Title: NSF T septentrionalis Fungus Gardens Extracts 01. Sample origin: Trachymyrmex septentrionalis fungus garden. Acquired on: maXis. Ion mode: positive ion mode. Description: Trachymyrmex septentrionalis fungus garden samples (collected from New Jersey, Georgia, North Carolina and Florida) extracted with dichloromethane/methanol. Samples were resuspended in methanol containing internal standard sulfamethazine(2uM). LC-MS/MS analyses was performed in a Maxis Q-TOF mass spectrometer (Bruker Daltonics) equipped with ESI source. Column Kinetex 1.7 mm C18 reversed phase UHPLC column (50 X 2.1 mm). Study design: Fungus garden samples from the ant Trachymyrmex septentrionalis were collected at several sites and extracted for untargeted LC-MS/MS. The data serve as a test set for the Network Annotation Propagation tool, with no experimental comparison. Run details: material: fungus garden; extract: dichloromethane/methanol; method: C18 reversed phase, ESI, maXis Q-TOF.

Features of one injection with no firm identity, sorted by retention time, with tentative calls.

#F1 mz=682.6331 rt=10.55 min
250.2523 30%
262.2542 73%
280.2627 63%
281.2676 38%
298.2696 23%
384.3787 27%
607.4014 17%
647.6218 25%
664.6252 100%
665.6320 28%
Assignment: Likely formula C42H83NO5 ([M+H]+, ion C42H84NO5+). Likely class: Sphingolipids. (p = 0.94).
Assigned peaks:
  664.6252 = C42H82NO4+ loss of H2O
  280.2627 = C18H34NO+
  250.2523 = C17H32N+

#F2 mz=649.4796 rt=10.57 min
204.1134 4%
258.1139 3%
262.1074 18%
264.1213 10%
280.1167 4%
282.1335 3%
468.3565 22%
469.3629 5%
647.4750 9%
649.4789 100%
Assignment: Tentative composition C37H70KO6+. Another ion of the same compound would help confirm this.

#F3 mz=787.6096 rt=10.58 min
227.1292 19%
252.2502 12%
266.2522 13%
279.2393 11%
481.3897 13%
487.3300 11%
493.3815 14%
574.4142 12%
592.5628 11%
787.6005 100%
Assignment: Tentative composition C46H84NaO8+. Another ion of the same compound would help confirm this.

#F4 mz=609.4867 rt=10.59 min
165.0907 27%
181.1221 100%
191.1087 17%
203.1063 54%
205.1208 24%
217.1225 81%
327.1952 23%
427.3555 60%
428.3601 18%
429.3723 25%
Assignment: Tentative composition C40H65O4+. (p = 0.82).
Assigned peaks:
  429.3723 = C29H49O2+ loss of C11H16O2
  427.3555 = C29H47O2+ loss of C11H18O2
  327.1952 = C21H27O3+
  217.1225 = C14H17O2+
  203.1063 = C13H15O2+
  181.1221 = C11H17O2+
  165.0907 = C10H13O2+

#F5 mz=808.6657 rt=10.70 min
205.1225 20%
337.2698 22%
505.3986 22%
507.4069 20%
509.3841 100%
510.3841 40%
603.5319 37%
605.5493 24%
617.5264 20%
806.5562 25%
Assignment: Tentative composition C48H90NO8+.

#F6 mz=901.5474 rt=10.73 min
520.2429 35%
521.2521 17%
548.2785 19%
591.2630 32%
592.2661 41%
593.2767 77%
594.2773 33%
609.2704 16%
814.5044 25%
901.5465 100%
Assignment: Tentative composition C55H73N4O7+. This scan alone may not settle the call. (p = 0.85).
Assigned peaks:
  901.5465 = C55H73N4O7+ precursor
  814.5044 = C53H68NO6+ loss of C2H5N3O
  609.2704 = C35H37N4O6+
  593.2767 = C35H37N4O5+
  592.2661 = C37H38NO6+
  591.2630 = C37H37NO6+•
  548.2785 = C36H38NO4+
  520.2429 = C29H34N3O6+

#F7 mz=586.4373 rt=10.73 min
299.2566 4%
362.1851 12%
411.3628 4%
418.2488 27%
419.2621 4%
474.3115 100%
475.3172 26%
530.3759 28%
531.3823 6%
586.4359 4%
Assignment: Likely formula C36H60NO3P ([M+H]+, ion C36H61NO3P+). (p = 0.79).
Assigned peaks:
  586.4359 = C36H61NO3P+ precursor
  530.3759 = C32H53NO3P+ loss of C4H8
  474.3115 = C28H45NO3P+ loss of C8H16
  418.2488 = C24H37NO3P+ loss of C12H24
Structure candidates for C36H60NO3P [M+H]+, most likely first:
  11% CCCCN(CCCC)P(=O)(Oc1ccc(C(C)(C)C)cc1C(C)(C)C)Oc1ccc(C(C)(C)C)cc1C(C)(C)C (in silico)
  3% CC(C)(C)c1cc(C(C)(C)C)c(OP(N)(=O)Oc2c(C(C)(C)C)cc(C(C)(C)C)cc2C(C)(C)C)c(C(C)(C)C)c1 (in silico)
  86% something else

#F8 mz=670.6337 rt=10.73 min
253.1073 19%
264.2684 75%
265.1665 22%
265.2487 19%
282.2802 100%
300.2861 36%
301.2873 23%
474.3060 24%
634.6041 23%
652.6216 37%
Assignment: Probably Cer 41:0;O4, C41H83NO5, as [M+H]+.

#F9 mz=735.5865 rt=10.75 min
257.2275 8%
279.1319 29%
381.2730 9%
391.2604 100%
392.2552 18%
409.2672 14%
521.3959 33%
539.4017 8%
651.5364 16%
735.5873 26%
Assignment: Tentative composition C43H79N2O7+. (p = 0.59).
Assigned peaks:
  735.5873 = C43H79N2O7+ precursor
  521.3959 = C30H53N2O5+
  392.2552 = C23H36O5+•
  391.2604 = C22H35N2O4+
  381.2730 = C21H37N2O4+

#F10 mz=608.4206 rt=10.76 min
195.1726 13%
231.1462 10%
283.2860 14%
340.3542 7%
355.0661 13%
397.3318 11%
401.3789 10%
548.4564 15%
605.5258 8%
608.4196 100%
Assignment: Tentative composition C36H60NNaO3P+. Another ion of the same compound would help confirm this.

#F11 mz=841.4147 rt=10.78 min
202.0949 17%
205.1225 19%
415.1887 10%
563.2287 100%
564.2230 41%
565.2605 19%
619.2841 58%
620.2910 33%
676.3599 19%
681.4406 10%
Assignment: Tentatively CC(C)(C)c1cc(CCC(=O)OCC(COC(=O)CCc2ccc(O)cc2)(COC(=O)CCc2ccc(O)cc2)COC(=O)CCc2ccc(O)cc2)cc(C(C)(C)C)c1O (C49H60O12, [M+H]+). This scan alone may not settle the call. (p = 0.59).
Assigned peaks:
  676.3599 = C40H52O9+•
  565.2605 = C36H37O6+
  563.2287 = C32H35O9+
  415.1887 = C27H27O4+
  205.1225 = C13H17O2+
Structure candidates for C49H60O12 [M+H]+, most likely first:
  59% CC(C)(C)c1cc(CCC(=O)OCC(COC(=O)CCc2ccc(O)cc2)(COC(=O)CCc2ccc(O)cc2)COC(=O)CCc2ccc(O)cc2)cc(C(C)(C)C)c1O
  41% something else

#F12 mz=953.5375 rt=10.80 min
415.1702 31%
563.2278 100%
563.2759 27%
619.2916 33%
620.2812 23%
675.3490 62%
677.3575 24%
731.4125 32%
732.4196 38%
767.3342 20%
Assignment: Tentative composition C56H74N4NaO8+. Another ion of the same compound would help confirm this. (p = 0.59).
Assigned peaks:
  675.3490 = C39H48N4NaO5+
  415.1702 = C30H23O2+

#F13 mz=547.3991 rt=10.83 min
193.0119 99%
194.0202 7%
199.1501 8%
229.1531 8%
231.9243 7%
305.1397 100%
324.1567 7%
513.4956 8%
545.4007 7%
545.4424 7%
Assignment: Ion formula C33H55O6+; adduct and structure open. This scan alone may not settle the call.

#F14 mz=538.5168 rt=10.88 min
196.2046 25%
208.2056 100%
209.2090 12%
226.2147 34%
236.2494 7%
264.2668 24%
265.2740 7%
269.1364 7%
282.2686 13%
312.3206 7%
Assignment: Tentative composition C34H68NO3+. This scan alone may not settle the call.

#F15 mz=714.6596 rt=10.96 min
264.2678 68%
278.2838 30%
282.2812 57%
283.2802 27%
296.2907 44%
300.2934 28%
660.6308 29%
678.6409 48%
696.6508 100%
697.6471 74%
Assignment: Ion formula C43H88NO6+; adduct and structure open. This scan alone may not settle the call.
